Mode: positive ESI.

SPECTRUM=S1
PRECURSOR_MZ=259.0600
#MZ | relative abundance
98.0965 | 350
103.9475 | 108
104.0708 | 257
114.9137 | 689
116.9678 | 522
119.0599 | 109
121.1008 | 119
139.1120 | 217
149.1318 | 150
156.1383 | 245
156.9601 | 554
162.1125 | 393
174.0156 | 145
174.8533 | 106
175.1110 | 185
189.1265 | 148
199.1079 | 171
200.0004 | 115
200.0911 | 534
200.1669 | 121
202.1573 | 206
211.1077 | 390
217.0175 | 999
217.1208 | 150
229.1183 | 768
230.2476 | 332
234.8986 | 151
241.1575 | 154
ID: Low-mass fragments fit 119.0599 C7H7N2+, 104.0708 C4H10NO2+, 98.0965 C6H12N+. No formula scored well. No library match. RT = 5012 s

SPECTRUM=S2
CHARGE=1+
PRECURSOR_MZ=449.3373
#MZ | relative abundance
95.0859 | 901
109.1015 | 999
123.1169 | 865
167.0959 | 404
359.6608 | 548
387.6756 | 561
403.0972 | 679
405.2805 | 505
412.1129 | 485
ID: Best ion formula, uncertain: C26H45N2O4+. This scan alone may not settle the call. RT = 4988 s

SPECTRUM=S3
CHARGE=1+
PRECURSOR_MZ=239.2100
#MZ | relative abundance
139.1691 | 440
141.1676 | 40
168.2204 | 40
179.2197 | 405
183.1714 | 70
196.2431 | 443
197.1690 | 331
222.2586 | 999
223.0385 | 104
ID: The ion is C14H27N2O+. This scan alone may not settle the call. Much of the strong signal is not assigned to this ion. RT = 4976 s

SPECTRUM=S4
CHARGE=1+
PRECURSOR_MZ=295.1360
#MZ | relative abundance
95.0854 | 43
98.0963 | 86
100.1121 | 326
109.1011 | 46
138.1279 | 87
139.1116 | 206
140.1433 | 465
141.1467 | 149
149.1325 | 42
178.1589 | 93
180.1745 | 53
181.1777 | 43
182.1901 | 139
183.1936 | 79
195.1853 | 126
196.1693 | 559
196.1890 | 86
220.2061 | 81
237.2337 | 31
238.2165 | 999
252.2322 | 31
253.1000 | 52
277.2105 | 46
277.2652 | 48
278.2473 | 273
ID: Low-mass fragments fit 100.1121 C6H14N+, 98.0963 C6H12N+. No formula scored well. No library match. RT = 4977 s

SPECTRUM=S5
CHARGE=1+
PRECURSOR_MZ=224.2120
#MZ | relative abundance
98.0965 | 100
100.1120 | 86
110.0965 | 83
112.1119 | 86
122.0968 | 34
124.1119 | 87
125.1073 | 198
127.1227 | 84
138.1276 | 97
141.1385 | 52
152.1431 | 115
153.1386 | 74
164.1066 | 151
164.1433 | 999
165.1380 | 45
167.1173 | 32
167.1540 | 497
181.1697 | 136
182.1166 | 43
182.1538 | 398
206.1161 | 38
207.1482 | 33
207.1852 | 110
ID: C13H26N3+; most likely C13H25N3 as [M+H]+. No structure assigned. RT = 5010 s.
Peak assignments: 98.0965 = C6H12N+ | 100.1120 = C6H14N+ | 110.0965 = C7H12N+ | 112.1119 = C7H14N+ | 124.1119 = C8H14N+ | 125.1073 = C7H13N2+ (loss of C6H13N) | 127.1227 = C7H15N2+ (loss of C6H11N) | 138.1276 = C9H16N+ (loss of C4H10N2) | 141.1385 = C8H17N2+ (loss of C5H9N) | 152.1431 = C10H18N+ (loss of C3H8N2) | 153.1386 = C9H17N2+ (loss of C4H9N) | 164.1433 = C11H18N+ (loss of C2H8N2) | 165.1380 = C10H17N2+ (loss of C3H9N) | 167.1540 = C10H19N2+ (loss of C3H7N) | 181.1697 = C11H21N2+ (loss of C2H5N) | 207.1852 = C13H23N2+ (loss of NH3)
Chance of each structure for C13H25N3 [M+H]+: CC(C)C1N2CC3(C)CN1CC(C)(C2)C3N: 0.11 | none of these: 0.89

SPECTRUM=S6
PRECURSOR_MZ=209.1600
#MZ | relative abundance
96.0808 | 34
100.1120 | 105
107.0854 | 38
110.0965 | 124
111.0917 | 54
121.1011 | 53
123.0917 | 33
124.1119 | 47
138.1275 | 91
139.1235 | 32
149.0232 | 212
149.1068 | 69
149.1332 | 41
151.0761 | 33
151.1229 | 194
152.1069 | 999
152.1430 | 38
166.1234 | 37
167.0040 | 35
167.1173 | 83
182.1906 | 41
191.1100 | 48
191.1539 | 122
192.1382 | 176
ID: No formula scored well. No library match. RT = 4983 s

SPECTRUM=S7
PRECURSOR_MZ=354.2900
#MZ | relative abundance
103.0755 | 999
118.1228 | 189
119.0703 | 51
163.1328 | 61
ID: Low-mass fragments fit 119.0703 C5H11O3+, 118.1228 C6H16NO+. No formula scored well. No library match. RT = 4966 s

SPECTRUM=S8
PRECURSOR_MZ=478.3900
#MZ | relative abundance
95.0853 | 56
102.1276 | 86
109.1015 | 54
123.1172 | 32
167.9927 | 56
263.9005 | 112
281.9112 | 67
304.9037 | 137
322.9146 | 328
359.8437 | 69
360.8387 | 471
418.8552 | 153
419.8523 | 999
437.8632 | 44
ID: Low-mass fragments fit 109.1015 C8H13+, 102.1276 C6H16N+, 95.0853 C7H11+. No formula scored well. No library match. RT = 5000 s

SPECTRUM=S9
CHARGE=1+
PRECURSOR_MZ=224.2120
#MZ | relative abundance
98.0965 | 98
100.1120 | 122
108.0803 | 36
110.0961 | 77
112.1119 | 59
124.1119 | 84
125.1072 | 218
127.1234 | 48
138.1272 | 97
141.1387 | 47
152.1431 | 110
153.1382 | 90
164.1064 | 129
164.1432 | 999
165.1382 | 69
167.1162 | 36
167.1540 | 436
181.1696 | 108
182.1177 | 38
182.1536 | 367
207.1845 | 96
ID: C13H26N3+; most likely C13H25N3 as [M+H]+. No structure assigned. RT = 4947 s.
Peak assignments: 98.0965 = C6H12N+ | 100.1120 = C6H14N+ | 110.0961 = C7H12N+ | 112.1119 = C7H14N+ | 124.1119 = C8H14N+ | 125.1072 = C7H13N2+ (loss of C6H13N) | 127.1234 = C7H15N2+ (loss of C6H11N) | 138.1272 = C9H16N+ (loss of C4H10N2) | 141.1387 = C8H17N2+ (loss of C5H9N) | 152.1431 = C10H18N+ (loss of C3H8N2) | 153.1382 = C9H17N2+ (loss of C4H9N) | 164.1432 = C11H18N+ (loss of C2H8N2) | 165.1382 = C10H17N2+ (loss of C3H9N) | 167.1540 = C10H19N2+ (loss of C3H7N) | 181.1696 = C11H21N2+ (loss of C2H5N) | 207.1845 = C13H23N2+ (loss of NH3)
Chance of each structure for C13H25N3 [M+H]+: CC(C)C1N2CC3(C)CN1CC(C)(C2)C3N: 0.11 | none of these: 0.89

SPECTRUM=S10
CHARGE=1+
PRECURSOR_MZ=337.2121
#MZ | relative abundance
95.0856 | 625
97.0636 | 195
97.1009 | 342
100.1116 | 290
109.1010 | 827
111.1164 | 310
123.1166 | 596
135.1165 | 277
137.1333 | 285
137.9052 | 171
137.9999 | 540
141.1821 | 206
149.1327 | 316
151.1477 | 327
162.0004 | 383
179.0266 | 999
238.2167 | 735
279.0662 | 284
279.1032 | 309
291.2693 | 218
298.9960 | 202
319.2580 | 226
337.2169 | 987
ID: Low-mass fragments fit 151.1477 C11H19+, 149.1327 C11H17+, 137.1333 C10H17+, 135.1165 C10H15+, 123.1166 C9H15+, 111.1164 C8H15+, 109.1010 C8H13+, 100.1116 C6H14N+, 97.1009 C7H13+, 95.0856 C7H11+. No formula scored well. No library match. RT = 4969 s

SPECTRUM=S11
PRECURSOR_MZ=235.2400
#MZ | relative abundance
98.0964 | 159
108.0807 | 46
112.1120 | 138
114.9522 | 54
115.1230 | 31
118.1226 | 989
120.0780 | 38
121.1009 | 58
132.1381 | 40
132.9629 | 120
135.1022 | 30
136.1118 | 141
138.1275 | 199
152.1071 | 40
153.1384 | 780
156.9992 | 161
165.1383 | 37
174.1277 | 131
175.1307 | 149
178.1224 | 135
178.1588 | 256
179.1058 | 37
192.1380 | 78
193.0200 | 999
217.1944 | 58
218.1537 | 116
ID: The ion at 118.1226 would be the monomer if this is a proton-bound dimer. Low-mass fragments fit 121.1009 C9H13+. No formula scored well. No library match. RT = 4970 s

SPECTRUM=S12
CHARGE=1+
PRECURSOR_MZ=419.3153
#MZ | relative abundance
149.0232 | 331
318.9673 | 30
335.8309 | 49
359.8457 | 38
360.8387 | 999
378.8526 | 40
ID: Best ion formula, uncertain: C26H43O4+. This scan alone may not settle the call. Much of the strong signal is not assigned to this ion. RT = 4955 s

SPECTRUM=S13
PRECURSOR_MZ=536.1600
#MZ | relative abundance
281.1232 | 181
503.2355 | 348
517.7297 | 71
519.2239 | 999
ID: Likely siloxane background ion. This scan alone may not settle the call. RT = 4936 s

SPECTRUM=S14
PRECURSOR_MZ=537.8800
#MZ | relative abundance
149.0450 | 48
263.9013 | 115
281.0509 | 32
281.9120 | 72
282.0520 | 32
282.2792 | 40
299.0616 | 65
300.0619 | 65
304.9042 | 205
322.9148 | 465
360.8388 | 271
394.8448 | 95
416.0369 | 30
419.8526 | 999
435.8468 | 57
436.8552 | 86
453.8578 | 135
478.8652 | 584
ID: Likely inorganic or metal-containing ion. RT = 4948 s

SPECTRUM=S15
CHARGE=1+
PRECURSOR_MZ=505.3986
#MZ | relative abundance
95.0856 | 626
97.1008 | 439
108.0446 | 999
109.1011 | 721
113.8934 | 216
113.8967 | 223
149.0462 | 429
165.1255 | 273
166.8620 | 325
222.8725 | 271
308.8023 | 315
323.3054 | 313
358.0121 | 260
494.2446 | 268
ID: Low-mass fragments fit 109.1011 C8H13+, 97.1008 C7H13+, 95.0856 C7H11+. Tentative formulas, best first: C30H53N2O4+ (52% of fragment height). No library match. RT = 4938 s

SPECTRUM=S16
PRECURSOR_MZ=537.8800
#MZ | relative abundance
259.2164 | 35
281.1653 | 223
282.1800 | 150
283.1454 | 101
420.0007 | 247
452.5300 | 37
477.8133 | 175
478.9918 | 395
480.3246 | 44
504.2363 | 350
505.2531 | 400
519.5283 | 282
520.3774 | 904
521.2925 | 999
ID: Likely inorganic or metal-containing ion. This scan alone may not settle the call. RT = 5012 s

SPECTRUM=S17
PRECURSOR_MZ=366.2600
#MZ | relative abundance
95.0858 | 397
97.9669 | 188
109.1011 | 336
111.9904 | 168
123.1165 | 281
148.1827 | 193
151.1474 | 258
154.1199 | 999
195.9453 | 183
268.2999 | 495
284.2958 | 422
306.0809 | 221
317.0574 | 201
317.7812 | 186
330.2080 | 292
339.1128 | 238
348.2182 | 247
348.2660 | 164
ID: Low-mass fragments fit 123.1165 C9H15+, 109.1011 C8H13+, 95.0858 C7H11+. No formula scored well. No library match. RT = 4957 s

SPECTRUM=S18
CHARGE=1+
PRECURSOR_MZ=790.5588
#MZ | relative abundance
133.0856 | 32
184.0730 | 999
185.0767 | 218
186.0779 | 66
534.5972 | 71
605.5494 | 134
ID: C42H81NO10P+; most likely C42H80NO10P as [M+H]+. No structure assigned. Class: Glycerophospholipids. RT = 5013 s.
Peak assignments: 184.0730 = C5H15NO4P+ | 534.5972 = C37H76N+ | 605.5494 = C39H73O4+

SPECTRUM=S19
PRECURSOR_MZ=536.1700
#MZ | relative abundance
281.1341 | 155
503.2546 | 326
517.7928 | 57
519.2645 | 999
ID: Likely siloxane background ion. This scan alone may not settle the call. RT = 4999 s

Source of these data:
Species: Homo sapiens
Instrument: LTQ Orbitrap Velos
Treatment: icMERS-CoV infection
Time: 48 h
Material: primary human airway epithelial cells
Method: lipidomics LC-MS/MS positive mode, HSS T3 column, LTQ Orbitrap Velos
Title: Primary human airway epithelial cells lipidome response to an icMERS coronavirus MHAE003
